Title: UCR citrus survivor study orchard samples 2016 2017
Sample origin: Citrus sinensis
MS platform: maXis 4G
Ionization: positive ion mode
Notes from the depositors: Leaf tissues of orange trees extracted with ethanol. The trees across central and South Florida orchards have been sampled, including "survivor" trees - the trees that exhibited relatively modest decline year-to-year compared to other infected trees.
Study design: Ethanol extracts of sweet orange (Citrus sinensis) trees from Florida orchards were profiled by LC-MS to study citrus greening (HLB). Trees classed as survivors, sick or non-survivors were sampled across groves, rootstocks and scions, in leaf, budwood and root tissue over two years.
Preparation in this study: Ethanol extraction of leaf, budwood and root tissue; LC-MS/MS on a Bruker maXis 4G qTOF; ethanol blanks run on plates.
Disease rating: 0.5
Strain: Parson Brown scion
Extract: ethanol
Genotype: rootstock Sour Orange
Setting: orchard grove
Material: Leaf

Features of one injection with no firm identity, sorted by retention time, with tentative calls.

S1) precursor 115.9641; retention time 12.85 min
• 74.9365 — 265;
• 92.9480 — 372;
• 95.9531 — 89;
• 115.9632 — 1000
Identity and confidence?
Likely inorganic or metal-containing ion. A better scan would help confirm this.

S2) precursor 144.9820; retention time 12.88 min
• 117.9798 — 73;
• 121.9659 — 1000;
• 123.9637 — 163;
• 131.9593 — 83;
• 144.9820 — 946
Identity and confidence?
Likely inorganic or metal-containing ion.

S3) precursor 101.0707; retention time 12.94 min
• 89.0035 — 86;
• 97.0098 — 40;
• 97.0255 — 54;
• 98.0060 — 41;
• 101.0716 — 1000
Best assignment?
Composition C4H9N2O+; not identified further. A better scan would help confirm this.

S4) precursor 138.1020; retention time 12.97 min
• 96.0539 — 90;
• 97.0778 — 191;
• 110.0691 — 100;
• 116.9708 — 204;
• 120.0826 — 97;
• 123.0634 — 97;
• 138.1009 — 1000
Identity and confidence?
Ion formula probably C7H12N3+. A better scan would help confirm this.

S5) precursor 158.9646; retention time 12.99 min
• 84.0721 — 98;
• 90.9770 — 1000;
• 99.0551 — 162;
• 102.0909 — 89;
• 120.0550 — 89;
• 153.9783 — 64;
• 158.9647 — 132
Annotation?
Reads as salt cluster ion (C2H2O4Na3+).

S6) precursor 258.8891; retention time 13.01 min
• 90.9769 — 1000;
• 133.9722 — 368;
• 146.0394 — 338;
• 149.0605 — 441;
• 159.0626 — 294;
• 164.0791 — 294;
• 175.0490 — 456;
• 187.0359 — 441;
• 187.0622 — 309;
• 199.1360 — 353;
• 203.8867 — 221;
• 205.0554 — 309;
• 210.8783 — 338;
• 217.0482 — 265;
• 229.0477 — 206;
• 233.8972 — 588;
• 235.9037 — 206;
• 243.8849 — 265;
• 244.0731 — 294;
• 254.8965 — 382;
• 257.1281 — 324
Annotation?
Reads as salt cluster ion (CH5O4Cl2Na3K+). A better scan would help confirm this.

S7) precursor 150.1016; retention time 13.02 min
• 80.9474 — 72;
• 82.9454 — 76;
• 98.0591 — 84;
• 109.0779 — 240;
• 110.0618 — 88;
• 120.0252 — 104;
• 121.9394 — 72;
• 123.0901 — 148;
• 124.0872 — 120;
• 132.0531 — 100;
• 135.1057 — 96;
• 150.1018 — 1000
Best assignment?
Ion formula probably C8H12N3+. A better scan would help confirm this.

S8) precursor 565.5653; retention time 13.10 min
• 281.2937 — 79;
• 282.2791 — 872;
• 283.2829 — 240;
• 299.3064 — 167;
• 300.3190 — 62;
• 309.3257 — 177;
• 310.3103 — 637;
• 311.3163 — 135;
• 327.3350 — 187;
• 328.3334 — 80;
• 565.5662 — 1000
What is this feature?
Likely N-[2-(hexadecanoylamino)ethyl]octadecanamide, CCCCCCCCCCCCCCCCCC(=O)NCCNC(=O)CCCCCCCCCCCCCCC or a close isomer (C36H72N2O2, [M+H]+).
Peaks: 281.2937 C18H37N2+; 282.2791 C18H36NO+; 299.3064 C18H39N2O+; 309.3257 C20H41N2+; 310.3103 C20H40NO+; 327.3350 C20H43N2O+; 565.5662 precursor
Structure candidates for C36H72N2O2 [M+H]+, most likely first: N-[2-(hexadecanoylamino)ethyl]octadecanamide, CCCCCCCCCCCCCCCCCC(=O)NCCNC(=O)CCCCCCCCCCCCCCC 0.72; not listed 0.28

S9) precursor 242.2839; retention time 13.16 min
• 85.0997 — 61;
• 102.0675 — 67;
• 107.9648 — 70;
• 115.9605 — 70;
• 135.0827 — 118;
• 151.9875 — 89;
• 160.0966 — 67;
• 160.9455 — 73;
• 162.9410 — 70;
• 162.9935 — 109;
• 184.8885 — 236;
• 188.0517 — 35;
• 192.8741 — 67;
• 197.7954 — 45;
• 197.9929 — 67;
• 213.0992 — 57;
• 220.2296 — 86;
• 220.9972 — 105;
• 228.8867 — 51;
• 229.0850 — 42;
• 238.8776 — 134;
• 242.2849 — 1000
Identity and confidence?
Ion formula probably C16H36N+.

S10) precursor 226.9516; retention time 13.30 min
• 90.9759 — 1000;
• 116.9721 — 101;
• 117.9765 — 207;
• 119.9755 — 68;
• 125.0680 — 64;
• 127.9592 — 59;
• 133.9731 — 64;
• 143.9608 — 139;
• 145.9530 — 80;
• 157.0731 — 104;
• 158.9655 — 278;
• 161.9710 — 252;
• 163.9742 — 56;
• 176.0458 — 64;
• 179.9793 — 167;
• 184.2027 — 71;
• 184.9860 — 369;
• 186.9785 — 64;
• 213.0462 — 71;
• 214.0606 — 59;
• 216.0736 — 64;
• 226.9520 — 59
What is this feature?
Likely inorganic or metal-containing ion.

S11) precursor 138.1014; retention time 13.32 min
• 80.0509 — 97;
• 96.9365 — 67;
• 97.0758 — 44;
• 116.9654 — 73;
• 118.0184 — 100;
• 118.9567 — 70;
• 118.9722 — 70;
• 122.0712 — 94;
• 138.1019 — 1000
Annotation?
Ion formula probably C7H12N3+. A better scan would help confirm this.

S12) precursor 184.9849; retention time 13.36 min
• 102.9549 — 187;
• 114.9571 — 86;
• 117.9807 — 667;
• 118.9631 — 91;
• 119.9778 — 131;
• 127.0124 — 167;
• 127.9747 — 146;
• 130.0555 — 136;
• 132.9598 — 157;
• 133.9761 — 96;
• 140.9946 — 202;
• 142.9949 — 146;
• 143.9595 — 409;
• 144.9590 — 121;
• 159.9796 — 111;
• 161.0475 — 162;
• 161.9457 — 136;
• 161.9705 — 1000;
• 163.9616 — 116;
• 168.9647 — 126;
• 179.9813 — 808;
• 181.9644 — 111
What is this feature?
Likely inorganic or metal-containing ion.

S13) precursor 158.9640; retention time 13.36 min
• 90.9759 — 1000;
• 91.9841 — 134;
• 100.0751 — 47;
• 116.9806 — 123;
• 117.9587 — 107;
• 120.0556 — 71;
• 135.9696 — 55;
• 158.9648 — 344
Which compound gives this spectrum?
Reads as salt cluster ion (C2H2O4Na3+). A better scan would help confirm this.

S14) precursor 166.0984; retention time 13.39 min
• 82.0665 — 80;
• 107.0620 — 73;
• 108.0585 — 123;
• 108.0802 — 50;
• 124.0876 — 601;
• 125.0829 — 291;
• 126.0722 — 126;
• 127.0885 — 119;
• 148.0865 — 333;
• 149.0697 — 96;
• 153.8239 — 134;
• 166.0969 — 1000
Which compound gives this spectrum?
Ion C8H12N3O+, likely [M+H]+ of C8H11N3O; structure open. A better scan would help confirm this.
Peaks: 108.0802 C7H10N+; 124.0876 C6H10N3+; 148.0865 C8H10N3+; 149.0697 C8H9N2O+; 166.0969 precursor
Structure candidates for C8H11N3O [M+H]+, most likely first: N-(2,5-dimethylpyrimidin-4-yl)acetamide, CC(=O)Nc1nc(C)ncc1C (in silico) 0.07; CC(=O)Nc1cnc(C)nc1C (in silico) 0.03; CC(=O)Nc1nc(C)cnc1C (in silico) 0.03; not listed 0.87

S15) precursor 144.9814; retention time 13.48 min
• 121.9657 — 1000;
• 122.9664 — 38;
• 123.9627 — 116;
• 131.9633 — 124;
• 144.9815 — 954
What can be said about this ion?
Likely inorganic or metal-containing ion.

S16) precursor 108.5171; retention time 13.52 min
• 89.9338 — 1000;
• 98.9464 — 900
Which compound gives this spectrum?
Likely inorganic or metal-containing ion.

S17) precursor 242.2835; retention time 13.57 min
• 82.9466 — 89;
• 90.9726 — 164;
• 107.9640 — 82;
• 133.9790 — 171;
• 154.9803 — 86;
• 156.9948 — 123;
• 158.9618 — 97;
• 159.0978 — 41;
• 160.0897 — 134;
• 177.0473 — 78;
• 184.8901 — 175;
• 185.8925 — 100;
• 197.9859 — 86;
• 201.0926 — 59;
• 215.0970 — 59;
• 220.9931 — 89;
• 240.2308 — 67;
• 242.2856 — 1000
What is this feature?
Composition C16H36N+; not identified further. A better scan would help confirm this.

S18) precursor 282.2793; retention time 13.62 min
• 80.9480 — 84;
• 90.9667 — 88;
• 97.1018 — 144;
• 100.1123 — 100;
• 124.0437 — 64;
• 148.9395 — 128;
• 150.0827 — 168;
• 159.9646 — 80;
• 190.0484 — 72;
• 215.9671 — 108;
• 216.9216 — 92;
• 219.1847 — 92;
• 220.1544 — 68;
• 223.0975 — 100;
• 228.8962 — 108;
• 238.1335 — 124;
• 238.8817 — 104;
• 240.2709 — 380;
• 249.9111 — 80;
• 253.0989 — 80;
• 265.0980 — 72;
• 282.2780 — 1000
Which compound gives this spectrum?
Ion formula probably C18H36NO+.

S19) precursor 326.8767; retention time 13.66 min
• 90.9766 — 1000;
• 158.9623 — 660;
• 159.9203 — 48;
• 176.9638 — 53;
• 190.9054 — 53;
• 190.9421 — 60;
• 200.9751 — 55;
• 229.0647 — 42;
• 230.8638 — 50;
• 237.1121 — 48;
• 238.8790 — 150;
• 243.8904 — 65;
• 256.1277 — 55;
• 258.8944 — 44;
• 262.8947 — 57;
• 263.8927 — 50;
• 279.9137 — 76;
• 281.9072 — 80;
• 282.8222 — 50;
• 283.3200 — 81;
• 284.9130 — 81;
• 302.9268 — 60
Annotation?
Likely inorganic or metal-containing ion. A better scan would help confirm this.

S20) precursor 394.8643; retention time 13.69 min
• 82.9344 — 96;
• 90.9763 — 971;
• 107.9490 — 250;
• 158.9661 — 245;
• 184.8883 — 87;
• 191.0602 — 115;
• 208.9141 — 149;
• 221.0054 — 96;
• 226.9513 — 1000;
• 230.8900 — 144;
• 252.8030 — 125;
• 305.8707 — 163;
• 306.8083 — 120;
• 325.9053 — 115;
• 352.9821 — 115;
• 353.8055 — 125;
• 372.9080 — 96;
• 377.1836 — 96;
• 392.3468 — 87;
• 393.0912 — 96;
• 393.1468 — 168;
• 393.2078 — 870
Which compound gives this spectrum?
Reads as salt cluster ion (C3H7O8Cl2Na5K+). A better scan would help confirm this.

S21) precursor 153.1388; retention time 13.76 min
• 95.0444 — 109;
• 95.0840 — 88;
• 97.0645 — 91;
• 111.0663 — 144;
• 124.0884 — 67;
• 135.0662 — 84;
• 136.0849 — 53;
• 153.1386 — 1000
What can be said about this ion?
Ion formula probably C9H17N2+. A better scan would help confirm this.

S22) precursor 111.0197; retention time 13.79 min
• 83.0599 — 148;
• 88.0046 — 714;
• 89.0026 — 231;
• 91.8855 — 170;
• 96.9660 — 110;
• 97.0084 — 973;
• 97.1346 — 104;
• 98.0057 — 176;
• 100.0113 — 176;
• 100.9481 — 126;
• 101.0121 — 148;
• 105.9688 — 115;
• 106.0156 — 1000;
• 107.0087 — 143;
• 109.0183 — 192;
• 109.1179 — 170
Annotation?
Ion formula probably C2H8O3P+. A better scan would help confirm this.
